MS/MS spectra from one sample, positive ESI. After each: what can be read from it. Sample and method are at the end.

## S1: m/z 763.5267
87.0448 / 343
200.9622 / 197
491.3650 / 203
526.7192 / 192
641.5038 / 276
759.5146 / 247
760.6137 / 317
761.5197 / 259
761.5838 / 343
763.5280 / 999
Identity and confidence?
Best ion formula, uncertain: C39H76N2O10P+. This scan alone may not settle the call. Elutes at 11.9 min.

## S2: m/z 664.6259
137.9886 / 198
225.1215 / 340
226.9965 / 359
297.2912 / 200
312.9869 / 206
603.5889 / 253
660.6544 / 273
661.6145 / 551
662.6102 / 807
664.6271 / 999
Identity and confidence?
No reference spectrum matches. No confident formula. Elutes at 11.7 min.

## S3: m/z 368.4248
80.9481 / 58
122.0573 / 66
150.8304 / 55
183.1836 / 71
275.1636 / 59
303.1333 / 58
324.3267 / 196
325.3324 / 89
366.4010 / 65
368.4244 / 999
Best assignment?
Best ion formula, uncertain: C25H54N+. Elutes at 11.6 min.

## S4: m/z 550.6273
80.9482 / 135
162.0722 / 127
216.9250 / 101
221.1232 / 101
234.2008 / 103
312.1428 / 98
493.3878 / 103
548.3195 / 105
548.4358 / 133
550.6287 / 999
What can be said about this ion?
Best ion formula, uncertain: C38H80N+. Elutes at 11.5 min.

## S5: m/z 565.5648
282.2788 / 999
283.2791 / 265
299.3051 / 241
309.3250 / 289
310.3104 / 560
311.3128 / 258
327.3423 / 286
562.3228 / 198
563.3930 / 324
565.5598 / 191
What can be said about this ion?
Best ion formula, uncertain: C36H73N2O2+. Much of the strong signal is not assigned to this ion. Elutes at 11.1 min.

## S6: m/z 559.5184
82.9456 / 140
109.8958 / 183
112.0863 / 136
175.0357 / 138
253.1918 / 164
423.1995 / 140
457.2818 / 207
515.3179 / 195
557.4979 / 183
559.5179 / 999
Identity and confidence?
Best ion formula, uncertain: C34H68N2NaO2+. Another ion of the same compound would help confirm this. Much of the strong signal is not assigned to this ion. Elutes at 11.3 min.

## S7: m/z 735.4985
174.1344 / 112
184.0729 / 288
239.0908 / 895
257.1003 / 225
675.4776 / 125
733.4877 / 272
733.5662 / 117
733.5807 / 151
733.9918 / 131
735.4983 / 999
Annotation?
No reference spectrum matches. No confident formula. Losses from the precursor: C2H4O2 to 675.4776. Small ions: 174.1344 C6H16N5O+. Elutes at 11.2 min.

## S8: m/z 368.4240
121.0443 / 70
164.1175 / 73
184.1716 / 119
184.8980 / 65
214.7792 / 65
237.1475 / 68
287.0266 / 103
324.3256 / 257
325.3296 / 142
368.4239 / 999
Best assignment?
Best ion formula, uncertain: C25H54N+. Elutes at 11.1 min.

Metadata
Species: Mus musculus
Acquired on: maXis
Study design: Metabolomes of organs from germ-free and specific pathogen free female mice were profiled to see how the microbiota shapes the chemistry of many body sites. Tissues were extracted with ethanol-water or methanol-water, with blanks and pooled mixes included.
Sample metadata: genotype: germ free; sex: female; extract: ethanol-water (9:1); method: extraction ethanol-water (9:1); C18 positive ESI; health: healthy
Project: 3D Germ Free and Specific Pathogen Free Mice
Tags: mouse
